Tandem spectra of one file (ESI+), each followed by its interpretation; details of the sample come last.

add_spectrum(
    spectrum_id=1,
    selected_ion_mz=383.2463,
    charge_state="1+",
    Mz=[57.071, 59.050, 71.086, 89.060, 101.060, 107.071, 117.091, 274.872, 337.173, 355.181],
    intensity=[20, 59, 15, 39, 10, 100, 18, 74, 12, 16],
    label=["C4H9+", "C3H7O+", "C5H11+", "C4H9O2+", "C5H9O2+", "C4H11O3+", "C6H13O2+", "", "", ""]
)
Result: Ion C18H39O6S+, likely [M+H]+ of C18H38O6S; structure open. This ion alone may not settle the call. RT = 1171 s

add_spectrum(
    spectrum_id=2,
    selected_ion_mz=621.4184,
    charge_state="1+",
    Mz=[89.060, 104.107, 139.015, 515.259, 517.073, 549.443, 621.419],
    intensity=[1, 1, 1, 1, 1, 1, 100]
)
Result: Composition C30H62NaO11+; not identified further. This ion alone may not settle the call. RT = 1247 s

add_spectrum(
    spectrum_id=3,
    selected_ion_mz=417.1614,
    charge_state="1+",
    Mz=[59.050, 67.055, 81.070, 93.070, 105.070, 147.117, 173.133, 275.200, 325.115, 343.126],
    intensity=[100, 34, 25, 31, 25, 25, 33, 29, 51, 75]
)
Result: Low-mass fragments fit 173.133 C13H17+, 105.070 C8H9+, 93.070 C7H9+, 81.070 C6H9+, 67.055 C5H7+. Formula: undetermined. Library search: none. RT = 1131 s

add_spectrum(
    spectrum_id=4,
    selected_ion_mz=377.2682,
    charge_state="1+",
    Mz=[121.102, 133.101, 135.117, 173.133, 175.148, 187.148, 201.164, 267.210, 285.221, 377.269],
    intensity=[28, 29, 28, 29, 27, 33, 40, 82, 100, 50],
    label=["C9H13+", "C10H13+", "C10H15+", "C13H17+", "C13H19+", "C14H19+", "C15H21+", "", "C20H29O+", "precursor"]
)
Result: Probably MG 20:5, C23H36O4, as [M+H]+. RT = 1331 s

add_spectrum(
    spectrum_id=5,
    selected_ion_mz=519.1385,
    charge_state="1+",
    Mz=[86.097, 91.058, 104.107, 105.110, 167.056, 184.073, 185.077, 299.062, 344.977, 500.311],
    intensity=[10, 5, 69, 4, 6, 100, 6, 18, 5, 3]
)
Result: Reads as metal adduct ion. RT = 1091 s

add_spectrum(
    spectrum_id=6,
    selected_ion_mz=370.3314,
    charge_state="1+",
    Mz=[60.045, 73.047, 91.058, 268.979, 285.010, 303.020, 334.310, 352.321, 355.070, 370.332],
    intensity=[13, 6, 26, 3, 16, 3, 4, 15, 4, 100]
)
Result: Best ion formula, uncertain: C22H44NO3+. RT = 997 s

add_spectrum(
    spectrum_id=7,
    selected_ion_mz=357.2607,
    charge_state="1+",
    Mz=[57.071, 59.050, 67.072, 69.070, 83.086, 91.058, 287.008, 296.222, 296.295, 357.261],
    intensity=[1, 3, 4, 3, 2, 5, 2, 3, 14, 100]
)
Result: Low-mass fragments fit 83.086 C6H11+, 69.070 C5H9+, 59.050 C3H7O+, 57.071 C4H9+. Formula: undetermined. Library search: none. RT = 781 s

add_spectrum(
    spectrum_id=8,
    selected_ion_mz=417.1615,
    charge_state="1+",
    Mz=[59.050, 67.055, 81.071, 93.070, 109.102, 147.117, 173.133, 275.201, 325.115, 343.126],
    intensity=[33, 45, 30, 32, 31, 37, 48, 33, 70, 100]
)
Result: Low-mass fragments fit 173.133 C13H17+, 147.117 C11H15+, 109.102 C8H13+, 93.070 C7H9+, 81.071 C6H9+, 67.055 C5H7+. Candidate ion formulas, none certain: C16H25N4O9+, score 0.47. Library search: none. RT = 1062 s

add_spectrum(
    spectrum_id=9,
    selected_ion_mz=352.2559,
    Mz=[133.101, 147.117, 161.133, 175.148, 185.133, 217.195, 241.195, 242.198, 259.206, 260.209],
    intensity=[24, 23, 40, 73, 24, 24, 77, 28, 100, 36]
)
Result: Ion C21H35O4+, likely [M+H]+ of C21H34O4; structure open. What was isolated is the M+1 isotope of that ion. RT = 1127 s

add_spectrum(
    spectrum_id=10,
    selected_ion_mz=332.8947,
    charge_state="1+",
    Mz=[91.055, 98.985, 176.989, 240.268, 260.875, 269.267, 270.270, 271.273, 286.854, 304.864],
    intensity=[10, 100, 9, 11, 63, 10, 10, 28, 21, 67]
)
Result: Reads as inorganic or metal-containing ion. RT = 727 s

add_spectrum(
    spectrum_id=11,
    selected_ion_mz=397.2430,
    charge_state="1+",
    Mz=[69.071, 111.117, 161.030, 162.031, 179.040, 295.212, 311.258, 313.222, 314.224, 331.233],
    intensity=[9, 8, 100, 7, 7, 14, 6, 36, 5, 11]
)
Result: Low-mass fragments fit 111.117 C8H15+, 69.071 C5H9+. Formula: undetermined. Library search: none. RT = 1376 s

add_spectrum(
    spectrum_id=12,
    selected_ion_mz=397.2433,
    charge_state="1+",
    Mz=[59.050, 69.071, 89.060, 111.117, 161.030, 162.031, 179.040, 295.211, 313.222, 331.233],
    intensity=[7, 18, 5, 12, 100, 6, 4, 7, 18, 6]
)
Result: Low-mass fragments fit 111.117 C8H15+, 89.060 C4H9O2+, 69.071 C5H9+. Formula: undetermined. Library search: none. RT = 1294 s

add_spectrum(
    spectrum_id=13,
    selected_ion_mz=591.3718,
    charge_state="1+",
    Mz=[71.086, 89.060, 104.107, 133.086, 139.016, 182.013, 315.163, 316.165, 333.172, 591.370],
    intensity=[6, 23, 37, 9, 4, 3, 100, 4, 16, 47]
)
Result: Low-mass fragments fit 133.086 C6H13O3+, 104.107 C5H14NO+, 89.060 C4H9O2+, 71.086 C5H11+. Often a marker: 104.107 (choline), 89.060 (polyethylene glycol unit); isomers are possible. Formula: undetermined. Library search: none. RT = 1362 s

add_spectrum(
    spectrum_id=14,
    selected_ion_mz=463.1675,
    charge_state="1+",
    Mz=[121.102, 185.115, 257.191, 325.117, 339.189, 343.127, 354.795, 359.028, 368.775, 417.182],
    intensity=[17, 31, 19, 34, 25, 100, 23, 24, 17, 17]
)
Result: Low-mass fragments fit 121.102 C9H13+. Formula: undetermined. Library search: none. RT = 1060 s

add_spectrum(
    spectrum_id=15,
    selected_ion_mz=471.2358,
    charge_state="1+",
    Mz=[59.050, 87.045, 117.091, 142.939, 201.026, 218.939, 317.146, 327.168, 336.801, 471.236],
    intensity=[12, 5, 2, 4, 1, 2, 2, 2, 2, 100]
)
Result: Low-mass fragments fit 117.091 C6H13O2+, 87.045 C4H7O2+, 59.050 C3H7O+. Formula: undetermined. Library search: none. RT = 1169 s

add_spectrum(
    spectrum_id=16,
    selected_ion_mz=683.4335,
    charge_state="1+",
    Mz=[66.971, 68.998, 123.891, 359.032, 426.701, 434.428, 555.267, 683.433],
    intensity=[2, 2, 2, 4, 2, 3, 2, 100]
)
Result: Best ion formula, uncertain: C35H64NaO11+. This ion alone may not settle the call. RT = 1199 s

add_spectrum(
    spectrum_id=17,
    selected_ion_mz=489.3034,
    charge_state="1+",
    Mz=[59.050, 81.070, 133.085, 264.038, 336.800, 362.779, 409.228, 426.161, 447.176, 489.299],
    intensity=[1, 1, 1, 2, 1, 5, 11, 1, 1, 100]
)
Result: Low-mass fragments fit 81.070 C6H9+, 59.050 C3H7O+. Formula: undetermined. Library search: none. RT = 1155 s

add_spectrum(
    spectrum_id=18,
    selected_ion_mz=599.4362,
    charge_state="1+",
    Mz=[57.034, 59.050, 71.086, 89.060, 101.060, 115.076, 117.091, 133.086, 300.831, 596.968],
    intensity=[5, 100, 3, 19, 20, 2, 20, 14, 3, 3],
    label=["C3H5O+", "C3H7O+", "", "C4H9O2+", "C5H9O2+", "", "C6H13O2+", "C6H13O3+", "", ""]
)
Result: [M+H]+ of C30H62O11; a weak lead is CC(O)COC(C)COC(C)COC(C)COC(C)COCC(C)OCC(C)OCC(C)OCC(C)OCC(C)O or something close to it. Class: Organooxygen compounds. RT = 1279 s.
Structure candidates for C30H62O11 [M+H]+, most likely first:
  PPG (10), CC(O)COC(C)COC(C)COC(C)COC(C)COC(C)COC(C)COC(C)COC(C)COC(C)CO (0.30)
  CC(O)COC(C)COC(C)COC(C)COC(C)COCC(C)OCC(C)OCC(C)OCC(C)OCC(C)O (0.13)
  other (0.57)

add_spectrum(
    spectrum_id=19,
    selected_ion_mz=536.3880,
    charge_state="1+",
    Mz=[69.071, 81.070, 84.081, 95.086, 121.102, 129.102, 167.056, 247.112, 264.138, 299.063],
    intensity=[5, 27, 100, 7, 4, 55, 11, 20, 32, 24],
    label=["C5H9+", "C6H9+", "C5H10N+", "C7H11+", "", "C6H13N2O+", "", "", "C10H22N3O3S+", ""]
)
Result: Best ion formula, uncertain: C30H54N3O3S+. RT = 769 s.
Structure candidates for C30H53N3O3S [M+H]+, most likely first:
  COC(=O)C(CSCC=C(C)CCC=C(C)CCC=C(C)CCC=C(C)C)NC(=O)C(N)CCCCN (in silico) (0.12)
  other (0.88)

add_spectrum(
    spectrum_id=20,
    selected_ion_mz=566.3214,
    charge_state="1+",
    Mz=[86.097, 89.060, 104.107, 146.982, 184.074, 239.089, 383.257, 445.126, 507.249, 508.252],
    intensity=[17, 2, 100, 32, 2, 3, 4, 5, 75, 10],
    label=["C5H12N+", "", "C5H14NO+", "C2H5NaO4P+", "", "", "", "", "C25H41NaO7P+", ""]
)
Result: Probably LPC 20:4, C28H50NO7P, as [M+Na]+. RT = 1294 s

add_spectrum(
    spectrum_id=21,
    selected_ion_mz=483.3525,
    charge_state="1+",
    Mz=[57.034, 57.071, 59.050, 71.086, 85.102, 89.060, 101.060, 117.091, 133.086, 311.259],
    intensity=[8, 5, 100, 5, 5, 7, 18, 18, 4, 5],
    label=["C3H5O+", "C4H9+", "C3H7O+", "C5H11+", "C6H13+", "C4H9O2+", "C5H9O2+", "C6H13O2+", "", ""]
)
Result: Tentatively PPG (8), CC(O)COC(C)COC(C)COC(C)COC(C)COC(C)COC(C)COC(C)CO (C24H50O9, [M+H]+). Class: Organooxygen compounds. RT = 1305 s.
Structure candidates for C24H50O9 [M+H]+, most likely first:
  PPG (8), CC(O)COC(C)COC(C)COC(C)COC(C)COC(C)COC(C)COC(C)CO (0.57)
  other (0.43)

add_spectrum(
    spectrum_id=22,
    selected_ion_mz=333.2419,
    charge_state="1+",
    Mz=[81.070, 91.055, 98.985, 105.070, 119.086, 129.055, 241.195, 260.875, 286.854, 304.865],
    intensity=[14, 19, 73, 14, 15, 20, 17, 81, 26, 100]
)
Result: Best ion formula, uncertain: C21H33O3+. May be an in-source fragment. RT = 1058 s

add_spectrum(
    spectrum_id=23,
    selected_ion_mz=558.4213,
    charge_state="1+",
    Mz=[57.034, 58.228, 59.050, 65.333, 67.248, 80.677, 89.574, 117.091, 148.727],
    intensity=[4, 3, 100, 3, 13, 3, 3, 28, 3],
    label=["C3H5O+", "", "C3H7O+", "", "", "", "", "C6H13O2+", ""]
)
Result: [M+NH4]+ of C27H56O10: PPG (9), CC(O)COC(C)COC(C)COC(C)COC(C)COC(C)COC(C)COC(C)COC(C)CO, or an isomer much like it. Class: Organooxygen compounds. RT = 884 s.
Structure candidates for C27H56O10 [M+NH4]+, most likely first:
  PPG (9), CC(O)COC(C)COC(C)COC(C)COC(C)COC(C)COC(C)COC(C)COC(C)CO (0.49)
  other (0.51)

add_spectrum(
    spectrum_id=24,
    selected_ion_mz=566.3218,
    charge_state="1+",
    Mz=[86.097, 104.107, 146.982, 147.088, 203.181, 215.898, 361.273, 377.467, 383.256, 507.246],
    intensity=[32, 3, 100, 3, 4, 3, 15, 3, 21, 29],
    label=["C5H12N+", "", "C2H5NaO4P+", "", "", "", "C21H38NaO3+", "", "", ""]
)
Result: Probably LPC 20:4, C28H50NO7P, as [M+Na]+. RT = 1206 s

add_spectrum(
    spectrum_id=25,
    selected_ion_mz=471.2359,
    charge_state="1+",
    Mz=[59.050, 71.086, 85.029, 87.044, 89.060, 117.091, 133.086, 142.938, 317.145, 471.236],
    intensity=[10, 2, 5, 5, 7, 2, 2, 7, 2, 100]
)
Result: Low-mass fragments fit 133.086 C6H13O3+, 117.091 C6H13O2+, 89.060 C4H9O2+, 87.044 C4H7O2+, 85.029 C4H5O2+, 71.086 C5H11+. Often a marker: 133.086 (polyethylene glycol unit), 89.060 (polyethylene glycol unit); isomers are possible. Formula: undetermined. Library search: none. RT = 1290 s

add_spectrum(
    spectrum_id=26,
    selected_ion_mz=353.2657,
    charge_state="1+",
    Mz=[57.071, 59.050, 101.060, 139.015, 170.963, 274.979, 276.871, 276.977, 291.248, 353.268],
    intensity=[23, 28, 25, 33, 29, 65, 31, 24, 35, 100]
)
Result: Low-mass fragments fit 101.060 C5H9O2+, 59.050 C3H7O+. Formula: undetermined. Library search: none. RT = 1103 s

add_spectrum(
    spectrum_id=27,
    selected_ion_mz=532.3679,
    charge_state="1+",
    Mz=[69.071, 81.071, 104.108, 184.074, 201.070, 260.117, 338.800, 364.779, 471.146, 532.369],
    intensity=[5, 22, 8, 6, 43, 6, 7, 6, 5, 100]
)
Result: Low-mass fragments fit 104.108 C5H14NO+, 81.071 C6H9+. Often a marker: 104.108 (choline); isomers are possible. Formula: undetermined. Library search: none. RT = 1074 s

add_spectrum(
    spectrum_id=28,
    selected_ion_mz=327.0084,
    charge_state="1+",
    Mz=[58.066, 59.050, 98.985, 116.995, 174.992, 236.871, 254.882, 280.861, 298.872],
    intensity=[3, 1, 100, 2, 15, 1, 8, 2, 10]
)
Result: Best ion formula, uncertain: C9H19Cl3O4P+. RT = 739 s

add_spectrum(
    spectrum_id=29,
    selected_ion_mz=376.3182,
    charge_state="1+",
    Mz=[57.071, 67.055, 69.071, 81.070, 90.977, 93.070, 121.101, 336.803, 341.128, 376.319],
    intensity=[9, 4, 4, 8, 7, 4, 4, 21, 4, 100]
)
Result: Composition C22H43NNaO2+; not identified further. This ion alone may not settle the call. RT = 1361 s

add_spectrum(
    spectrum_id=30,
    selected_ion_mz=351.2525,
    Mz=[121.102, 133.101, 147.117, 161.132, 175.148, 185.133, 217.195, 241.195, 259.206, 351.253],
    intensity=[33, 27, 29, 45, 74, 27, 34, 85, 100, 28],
    label=["C9H13+", "C10H13+", "C11H15+", "C12H17+", "C13H19+", "C14H17+", "C16H25+", "C18H25+", "C18H27O+", "precursor"]
)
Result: Probably MG 18:4, C21H34O4, as [M+H]+. RT = 1062 s

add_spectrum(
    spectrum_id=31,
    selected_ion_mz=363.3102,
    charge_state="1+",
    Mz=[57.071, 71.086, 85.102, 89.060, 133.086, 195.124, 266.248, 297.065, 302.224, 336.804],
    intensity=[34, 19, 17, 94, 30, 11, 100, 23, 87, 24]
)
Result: Composition C20H43O5+; not identified further. RT = 1243 s

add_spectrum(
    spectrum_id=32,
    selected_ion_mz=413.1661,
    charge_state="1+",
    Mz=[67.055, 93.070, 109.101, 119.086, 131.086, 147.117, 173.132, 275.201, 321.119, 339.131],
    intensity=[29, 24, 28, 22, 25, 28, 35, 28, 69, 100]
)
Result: Low-mass fragments fit 147.117 C11H15+, 131.086 C10H11+, 119.086 C9H11+, 109.101 C8H13+, 93.070 C7H9+, 67.055 C5H7+. Formula: undetermined. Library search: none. RT = 1124 s

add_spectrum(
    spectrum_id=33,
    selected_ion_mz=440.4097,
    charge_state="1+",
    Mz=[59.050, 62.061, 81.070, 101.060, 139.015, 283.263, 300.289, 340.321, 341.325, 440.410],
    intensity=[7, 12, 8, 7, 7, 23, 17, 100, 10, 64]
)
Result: Ion C27H54NO3+, likely [M+H]+ of C27H53NO3; structure open. RT = 1261 s

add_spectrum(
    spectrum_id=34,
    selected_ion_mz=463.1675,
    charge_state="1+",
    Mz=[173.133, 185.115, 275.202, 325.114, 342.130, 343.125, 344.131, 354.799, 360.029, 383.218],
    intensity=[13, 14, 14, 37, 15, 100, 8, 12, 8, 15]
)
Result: Low-mass fragments fit 173.133 C13H17+. Formula: undetermined. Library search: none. RT = 1129 s

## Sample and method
Organism: Vulcanidas insolatus
MS platform: Q Exactive
Preparation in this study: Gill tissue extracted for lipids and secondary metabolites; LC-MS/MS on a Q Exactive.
Material: gill tissue
Project: Bathymodiolus comp
Keywords: metabolomics
